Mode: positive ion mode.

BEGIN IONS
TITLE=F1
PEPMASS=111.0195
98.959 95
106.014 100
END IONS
Tentative composition C2H8O3P+. A better scan would help confirm this. Retention 8.4 min.

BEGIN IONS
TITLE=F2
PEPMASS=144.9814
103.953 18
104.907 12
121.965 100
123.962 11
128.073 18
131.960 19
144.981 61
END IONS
Reads as inorganic or metal-containing ion. (p = 0.80). Retention 8.4 min.

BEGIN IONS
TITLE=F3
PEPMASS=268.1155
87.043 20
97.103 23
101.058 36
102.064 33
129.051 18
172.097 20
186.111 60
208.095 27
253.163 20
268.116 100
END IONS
Likely formula C11H19NO5 ([M+Na]+, ion C11H19NNaO5+). Likely class: Carboxylic acids and derivatives. A better scan would help confirm this. (p = 0.87). Retention 8.4 min.
Fragment ions: 87.043: C4H7O2+; 101.058: C5H9O2+; 129.051: C4H10NaO3+; 172.097: C8H14NO3+ (loss of C3H5NaO2); 208.095: C9H15NNaO3+ (loss of C2H4O2); 268.116: precursor
Possible structures for C11H19NO5 [M+Na]+ (probability): CCC(=O)OCCN(CCOC(C)=O)C(C)=O (in silico) 0.09; 2-[formyl(2-propanoyloxyethyl)amino]ethyl propanoate, CCC(=O)OCCN(C=O)CCOC(=O)CC 0.08; other 0.83

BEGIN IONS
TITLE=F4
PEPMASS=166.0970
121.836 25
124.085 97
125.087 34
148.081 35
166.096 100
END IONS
Likely formula C8H11N3O ([M+H]+, ion C8H12N3O+). A better scan would help confirm this. (p = 0.88). Retention 8.5 min.
Fragment ions: 124.085: C6H10N3+ (loss of C2H2O); 166.096: precursor

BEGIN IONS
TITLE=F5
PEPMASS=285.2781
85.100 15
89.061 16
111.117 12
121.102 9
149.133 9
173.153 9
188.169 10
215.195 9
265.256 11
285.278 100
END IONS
Tentative composition C18H37O2+. Retention 8.5 min.

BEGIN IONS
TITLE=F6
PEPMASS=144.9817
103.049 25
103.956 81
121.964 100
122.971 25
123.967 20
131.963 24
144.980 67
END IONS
Reads as inorganic or metal-containing ion. (p = 0.80). Retention 8.5 min.

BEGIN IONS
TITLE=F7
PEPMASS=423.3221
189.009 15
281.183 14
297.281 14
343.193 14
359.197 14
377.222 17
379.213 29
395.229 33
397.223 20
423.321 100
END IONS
Tentative composition C27H44NaO2+. This ion alone may not settle the call. Much of the strong signal is not assigned to this ion. Retention 8.5 min.

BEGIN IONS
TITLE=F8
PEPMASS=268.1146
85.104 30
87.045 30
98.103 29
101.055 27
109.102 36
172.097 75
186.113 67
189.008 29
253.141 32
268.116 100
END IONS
Likely formula C11H19NO5 ([M+Na]+, ion C11H19NNaO5+). Likely class: Carboxylic acids and derivatives. A better scan would help confirm this. (p = 0.84). Retention 8.5 min.
Fragment ions: 87.045: C4H7O2+; 109.102: C8H13+; 172.097: C8H14NO3+ (loss of C3H5NaO2); 186.113: C9H16NO3+ (loss of C2H3NaO2); 268.116: precursor
Possible structures for C11H19NO5 [M+Na]+ (probability): CCC(=O)OCCN(CCOC(C)=O)C(C)=O (in silico) 0.09; 2-[formyl(2-propanoyloxyethyl)amino]ethyl propanoate, CCC(=O)OCCN(C=O)CCOC(=O)CC 0.08; other 0.83

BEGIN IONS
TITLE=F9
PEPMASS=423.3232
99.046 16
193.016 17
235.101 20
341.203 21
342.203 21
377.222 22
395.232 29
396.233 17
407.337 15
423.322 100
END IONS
Tentative composition C27H44NaO2+. This ion alone may not settle the call. Much of the strong signal is not assigned to this ion. Retention 8.5 min.

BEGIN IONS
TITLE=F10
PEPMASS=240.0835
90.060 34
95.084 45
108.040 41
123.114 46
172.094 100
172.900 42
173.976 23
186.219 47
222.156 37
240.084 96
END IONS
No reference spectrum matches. Formula: undetermined. Neutral losses: C5H8O4 to 108.040. Retention 8.5 min.

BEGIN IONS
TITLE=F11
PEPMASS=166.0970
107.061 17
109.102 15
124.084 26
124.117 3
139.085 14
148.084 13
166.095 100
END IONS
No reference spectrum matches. Formula: undetermined. Neutral losses: HCN to 139.085. Retention 8.5 min.

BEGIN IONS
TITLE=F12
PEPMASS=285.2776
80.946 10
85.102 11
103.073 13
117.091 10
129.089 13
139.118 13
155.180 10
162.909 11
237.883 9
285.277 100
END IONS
Composition C18H37O2+; not identified further. A better scan would help confirm this. Retention 8.5 min.

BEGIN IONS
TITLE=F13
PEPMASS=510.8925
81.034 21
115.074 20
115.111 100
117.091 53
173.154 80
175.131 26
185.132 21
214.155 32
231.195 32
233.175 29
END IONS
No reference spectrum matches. Formula: undetermined. Retention 8.6 min.

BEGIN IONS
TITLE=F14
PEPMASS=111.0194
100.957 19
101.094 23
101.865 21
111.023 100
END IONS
Tentative composition C2H8O3P+. A better scan would help confirm this. Retention 8.6 min.

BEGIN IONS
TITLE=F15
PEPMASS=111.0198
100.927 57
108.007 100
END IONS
Tentative composition C2H8O3P+. A better scan would help confirm this. Retention 8.6 min.

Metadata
Sample origin: Homo sapiens
MS platform: maXis
This injection: clinical group: healthy; treatment: personal products before study; material: skin swab, Arm; method: C18 positive ESI, maXis Q-TOF; time: week 0
Title: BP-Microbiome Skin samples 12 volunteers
